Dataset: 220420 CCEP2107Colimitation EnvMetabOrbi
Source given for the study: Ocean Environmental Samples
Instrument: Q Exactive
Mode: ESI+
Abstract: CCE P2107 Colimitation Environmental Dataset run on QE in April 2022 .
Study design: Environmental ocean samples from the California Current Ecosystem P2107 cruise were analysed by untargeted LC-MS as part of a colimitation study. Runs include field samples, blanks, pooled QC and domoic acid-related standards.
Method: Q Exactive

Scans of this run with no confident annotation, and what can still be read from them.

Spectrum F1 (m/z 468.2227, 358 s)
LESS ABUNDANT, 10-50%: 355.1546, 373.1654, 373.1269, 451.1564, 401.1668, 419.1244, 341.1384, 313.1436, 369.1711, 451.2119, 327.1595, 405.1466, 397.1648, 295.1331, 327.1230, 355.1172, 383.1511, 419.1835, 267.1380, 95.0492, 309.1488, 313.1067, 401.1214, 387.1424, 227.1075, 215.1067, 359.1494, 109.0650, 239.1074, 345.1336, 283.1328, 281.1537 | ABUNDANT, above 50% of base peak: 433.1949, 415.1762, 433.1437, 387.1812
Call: Ion C23H34NO9+, likely [M+NH4]+ of C23H30O9; structure open.

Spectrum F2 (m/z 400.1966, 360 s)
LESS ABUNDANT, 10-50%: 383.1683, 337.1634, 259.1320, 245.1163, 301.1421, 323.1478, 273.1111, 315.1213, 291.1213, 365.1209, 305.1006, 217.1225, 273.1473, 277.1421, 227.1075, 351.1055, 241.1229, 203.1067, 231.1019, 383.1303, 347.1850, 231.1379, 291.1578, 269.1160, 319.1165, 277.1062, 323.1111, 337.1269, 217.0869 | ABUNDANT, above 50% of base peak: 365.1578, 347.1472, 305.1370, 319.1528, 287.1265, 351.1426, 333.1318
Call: The ion is C19H30NO8+. This scan alone may not settle the call.

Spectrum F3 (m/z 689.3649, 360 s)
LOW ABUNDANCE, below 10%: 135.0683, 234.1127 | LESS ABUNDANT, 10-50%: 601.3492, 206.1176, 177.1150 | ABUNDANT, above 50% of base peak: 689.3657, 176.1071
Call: Tentative formulas, best first: C36H53N2O11+ (score 0.31, explains 94%).

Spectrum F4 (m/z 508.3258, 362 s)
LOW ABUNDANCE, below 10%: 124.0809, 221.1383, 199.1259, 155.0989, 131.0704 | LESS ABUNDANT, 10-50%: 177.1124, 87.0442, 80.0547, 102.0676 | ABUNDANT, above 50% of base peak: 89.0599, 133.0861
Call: The ion is C28H46NO7+. This scan alone may not settle the call. Estimated probability 0.90.
Peak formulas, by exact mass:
- 131.0704 C6H11O3+
- 87.0442 C4H7O2+

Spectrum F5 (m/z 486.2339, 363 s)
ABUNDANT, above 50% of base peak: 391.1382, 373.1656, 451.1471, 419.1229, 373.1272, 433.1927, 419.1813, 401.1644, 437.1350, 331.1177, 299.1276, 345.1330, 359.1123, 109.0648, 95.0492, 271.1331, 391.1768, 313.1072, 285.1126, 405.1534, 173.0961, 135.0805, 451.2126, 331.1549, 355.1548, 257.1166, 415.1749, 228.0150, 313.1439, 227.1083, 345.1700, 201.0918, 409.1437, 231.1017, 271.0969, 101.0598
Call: The ion is C23H36NO10+.

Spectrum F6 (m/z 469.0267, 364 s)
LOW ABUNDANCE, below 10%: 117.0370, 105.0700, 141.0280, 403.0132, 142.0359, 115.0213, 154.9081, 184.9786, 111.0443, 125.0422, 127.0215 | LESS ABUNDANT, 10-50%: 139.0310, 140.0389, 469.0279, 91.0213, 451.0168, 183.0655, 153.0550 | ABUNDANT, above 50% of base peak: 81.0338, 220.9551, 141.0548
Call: Neutral losses: H2O to 451.0168. Small ions: 153.0550 C8H9O3+, 141.0548 C7H9O3+, 111.0443 C6H7O2+, 105.0700 C8H9+, 81.0338 C5H5O+.

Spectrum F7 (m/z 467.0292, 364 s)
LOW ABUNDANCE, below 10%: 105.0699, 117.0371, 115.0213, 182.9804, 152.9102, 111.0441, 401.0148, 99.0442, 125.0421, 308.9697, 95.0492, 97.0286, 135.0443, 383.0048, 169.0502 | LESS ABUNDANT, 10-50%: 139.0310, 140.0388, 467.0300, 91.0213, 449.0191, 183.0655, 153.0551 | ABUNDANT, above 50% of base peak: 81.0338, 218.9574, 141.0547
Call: Neutral losses: H2O to 449.0191. Small ions: 153.0551 C8H9O3+, 141.0547 C7H9O3+, 111.0441 C6H7O2+, 105.0699 C8H9+, 99.0442 C5H7O2+, 95.0492 C6H7O+, 81.0338 C5H5O+.

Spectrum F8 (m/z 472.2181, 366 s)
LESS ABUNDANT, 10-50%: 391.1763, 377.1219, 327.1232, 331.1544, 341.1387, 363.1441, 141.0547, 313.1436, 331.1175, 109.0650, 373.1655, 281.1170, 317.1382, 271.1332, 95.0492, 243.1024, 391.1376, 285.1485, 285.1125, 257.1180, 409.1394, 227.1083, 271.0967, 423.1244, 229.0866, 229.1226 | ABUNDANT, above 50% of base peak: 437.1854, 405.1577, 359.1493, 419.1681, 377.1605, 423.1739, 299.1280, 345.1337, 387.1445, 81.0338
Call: Ion C22H34NO10+, likely [M+NH4]+ of C22H30O10; structure open.

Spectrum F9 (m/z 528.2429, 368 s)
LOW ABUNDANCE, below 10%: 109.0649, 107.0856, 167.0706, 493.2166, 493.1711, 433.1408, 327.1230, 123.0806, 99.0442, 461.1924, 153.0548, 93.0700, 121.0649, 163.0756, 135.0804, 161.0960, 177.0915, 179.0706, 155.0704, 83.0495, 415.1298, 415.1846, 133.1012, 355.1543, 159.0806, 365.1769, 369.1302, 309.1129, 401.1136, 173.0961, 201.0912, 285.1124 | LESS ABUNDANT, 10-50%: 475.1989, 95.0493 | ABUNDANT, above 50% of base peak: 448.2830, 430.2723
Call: Small ions: 167.0706 C9H11O3+, 155.0704 C8H11O3+, 153.0548 C8H9O3+, 135.0804 C9H11O+, 133.1012 C10H13+, 123.0806 C8H11O+, 121.0649 C8H9O+, 109.0649 C7H9O+, 107.0856 C8H11+, 99.0442 C5H7O2+, 95.0493 C6H7O+, 93.0700 C7H9+, 83.0495 C5H7O+.

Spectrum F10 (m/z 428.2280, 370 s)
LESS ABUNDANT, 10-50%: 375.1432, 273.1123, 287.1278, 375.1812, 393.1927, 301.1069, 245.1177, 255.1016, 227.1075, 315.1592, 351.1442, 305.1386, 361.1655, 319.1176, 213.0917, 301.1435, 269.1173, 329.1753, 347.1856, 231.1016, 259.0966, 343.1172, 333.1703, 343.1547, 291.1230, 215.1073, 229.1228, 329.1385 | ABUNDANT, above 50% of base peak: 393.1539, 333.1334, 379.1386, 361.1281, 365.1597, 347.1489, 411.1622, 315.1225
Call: Ion C21H34NO8+, likely [M+NH4]+ of C21H30O8; structure open.

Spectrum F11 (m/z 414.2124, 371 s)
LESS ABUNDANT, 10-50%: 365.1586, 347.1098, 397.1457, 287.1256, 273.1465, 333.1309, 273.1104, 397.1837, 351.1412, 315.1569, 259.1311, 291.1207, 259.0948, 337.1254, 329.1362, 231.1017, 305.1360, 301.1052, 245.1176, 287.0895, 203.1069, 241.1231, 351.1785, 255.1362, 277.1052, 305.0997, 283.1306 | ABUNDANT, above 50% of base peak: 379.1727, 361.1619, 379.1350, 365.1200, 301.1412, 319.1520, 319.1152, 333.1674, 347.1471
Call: The ion is C20H32NO8+. This scan alone may not settle the call.

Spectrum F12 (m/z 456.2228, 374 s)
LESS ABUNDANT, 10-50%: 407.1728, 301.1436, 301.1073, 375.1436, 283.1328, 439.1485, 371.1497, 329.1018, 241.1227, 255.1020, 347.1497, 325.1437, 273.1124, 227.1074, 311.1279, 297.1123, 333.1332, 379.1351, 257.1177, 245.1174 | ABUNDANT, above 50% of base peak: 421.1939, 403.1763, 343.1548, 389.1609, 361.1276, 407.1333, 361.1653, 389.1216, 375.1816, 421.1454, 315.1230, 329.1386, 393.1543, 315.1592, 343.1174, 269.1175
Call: Ion C22H34NO9+, likely [M+NH4]+ of C22H30O9; structure open. Estimated probability 0.98.
Peak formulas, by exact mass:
- 403.1763 C22H27O7+ loss of 2 H2O + NH3
- 393.1543 C20H25O8+ loss of C2H9NO
- 389.1609 C21H25O7+ loss of CH9NO2
- 375.1816 C21H27O6+ loss of CH7NO3
- 375.1436 C20H23O7+ loss of C2H11NO2
- 371.1497 C21H23O6+ loss of CH11NO3
- 361.1653 C20H25O6+ loss of C2H9NO3
- 361.1276 C19H21O7+ loss of C3H13NO2
- 347.1497 C19H23O6+ loss of C3H11NO3
- 343.1548 C20H23O5+ loss of C2H11NO4
- 343.1174 C19H19O6+ loss of C3H15NO3
- 329.1386 C19H21O5+ loss of C3H13NO4
- 325.1437 C20H21O4+ loss of C2H13NO5
- 315.1592 C19H23O4+ loss of C3H11NO5
- 311.1279 C19H19O4+ loss of C3H15NO5
- 245.1174 C15H17O3+
- 241.1227 C16H17O2+
- 227.1074 C15H15O2+

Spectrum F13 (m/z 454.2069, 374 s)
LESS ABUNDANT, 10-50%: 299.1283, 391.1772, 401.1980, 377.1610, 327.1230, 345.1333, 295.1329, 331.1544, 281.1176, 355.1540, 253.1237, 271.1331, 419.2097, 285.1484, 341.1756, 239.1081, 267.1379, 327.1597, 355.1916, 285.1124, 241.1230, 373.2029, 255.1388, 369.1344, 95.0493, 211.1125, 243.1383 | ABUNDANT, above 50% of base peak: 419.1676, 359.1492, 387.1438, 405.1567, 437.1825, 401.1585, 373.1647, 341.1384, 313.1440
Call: Ion C22H32NO9+, likely [M+NH4]+ of C22H28O9; structure open. Estimated probability 0.98.
Peak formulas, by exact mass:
- 387.1438 C21H23O7+ loss of CH9NO2
- 377.1610 C20H25O7+ loss of C2H7NO2
- 373.1647 C21H25O6+ loss of CH7NO3
- 369.1344 C21H21O6+ loss of CH11NO3
- 359.1492 C20H23O6+ loss of C2H9NO3
- 355.1540 C21H23O5+ loss of CH9NO4
- 345.1333 C19H21O6+ loss of C3H11NO3
- 341.1756 C21H25O4+ loss of CH7NO5
- 341.1384 C20H21O5+ loss of C2H11NO4
- 331.1544 C19H23O5+ loss of C3H9NO4
- 327.1597 C20H23O4+ loss of C2H9NO5
- 327.1230 C19H19O5+ loss of C3H13NO4
- 313.1440 C19H21O4+ loss of C3H11NO5
- 295.1329 C19H19O3+ loss of C3H13NO6
- 285.1484 C18H21O3+ loss of C4H11NO6
- 271.1331 C17H19O3+ loss of C5H13NO6
- 255.1388 C17H19O2+ loss of C5H13NO7
- 243.1383 C16H19O2+
- 241.1230 C16H17O2+
- 211.1125 C15H15O+
- 95.0493 C6H7O+

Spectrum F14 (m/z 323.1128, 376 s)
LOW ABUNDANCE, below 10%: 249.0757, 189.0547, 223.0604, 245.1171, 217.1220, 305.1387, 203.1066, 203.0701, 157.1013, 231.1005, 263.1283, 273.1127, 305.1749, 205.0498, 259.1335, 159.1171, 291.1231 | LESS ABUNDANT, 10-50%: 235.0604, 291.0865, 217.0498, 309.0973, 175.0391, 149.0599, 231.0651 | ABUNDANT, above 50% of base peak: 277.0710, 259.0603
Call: Ion C16H19O7+, likely [M+H]+ of C16H18O7; structure open. Estimated probability 0.88.
Peak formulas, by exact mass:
- 309.0973 C15H17O7+ loss of CH2
- 291.0865 C15H15O6+ loss of CH4O
- 277.0710 C14H13O6+ loss of C2H6O
- 259.0603 C14H11O5+ loss of C2H8O2
- 249.0757 C13H13O5+ loss of C3H6O2
- 245.1171 C15H17O3+ loss of CH2O4
- 235.0604 C12H11O5+ loss of C4H8O2
- 231.0651 C13H11O4+ loss of C3H8O3
- 223.0604 C11H11O5+ loss of C5H8O2
- 217.1220 C14H17O2+ loss of C2H2O5
- 217.0498 C12H9O4+ loss of C4H10O3
- 205.0498 C11H9O4+ loss of C5H10O3
- 203.1066 C13H15O2+ loss of C3H4O5
- 203.0701 C12H11O3+ loss of C4H8O4
- 189.0547 C11H9O3+ loss of C5H10O4
- 175.0391 C10H7O3+ loss of C6H12O4
- 159.1171 C12H15+ loss of C4H4O7
- 157.1013 C12H13+ loss of C4H6O7
- 149.0599 C9H9O2+ loss of C7H10O5

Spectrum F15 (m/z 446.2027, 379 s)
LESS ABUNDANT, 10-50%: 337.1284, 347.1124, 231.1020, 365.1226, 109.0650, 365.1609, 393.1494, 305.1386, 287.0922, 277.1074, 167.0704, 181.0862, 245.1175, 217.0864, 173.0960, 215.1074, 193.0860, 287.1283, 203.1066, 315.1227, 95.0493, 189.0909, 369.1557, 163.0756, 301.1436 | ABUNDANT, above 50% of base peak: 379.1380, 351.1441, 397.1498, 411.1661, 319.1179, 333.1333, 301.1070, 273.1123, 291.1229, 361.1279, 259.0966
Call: Ion C20H32NO10+, likely [M+NH4]+ of C20H28O10; structure open. Estimated probability 0.96.
Peak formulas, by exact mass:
- 411.1661 C20H27O9+ loss of H2O + NH3
- 397.1498 C19H25O9+ loss of CH7NO
- 369.1557 C18H25O8+ loss of C2H7NO2
- 365.1609 C19H25O7+ loss of CH7NO3
- 365.1226 C18H21O8+ loss of C2H11NO2
- 361.1279 C19H21O7+ loss of CH11NO3
- 351.1441 C18H23O7+ loss of C2H9NO3
- 347.1124 C18H19O7+ loss of C2H13NO3
- 337.1284 C17H21O7+ loss of C3H11NO3
- 333.1333 C18H21O6+ loss of C2H11NO4
- 319.1179 C17H19O6+ loss of C3H13NO4
- 315.1227 C18H19O5+ loss of C2H13NO5
- 305.1386 C17H21O5+ loss of C3H11NO5
- 301.1436 C18H21O4+ loss of C2H11NO6
- 301.1070 C17H17O5+ loss of C3H15NO5
- 287.1283 C17H19O4+ loss of C3H13NO6
- 245.1175 C15H17O3+
- 231.1020 C14H15O3+
- 217.0864 C13H13O3+
- 215.1074 C14H15O2+
- 203.1066 C13H15O2+
- 193.0860 C11H13O3+
- 189.0909 C12H13O2+
- 181.0862 C10H13O3+
- 173.0960 C12H13O+
- 167.0704 C9H11O3+
- 163.0756 C10H11O2+
- 109.0650 C7H9O+
- 95.0493 C6H7O+
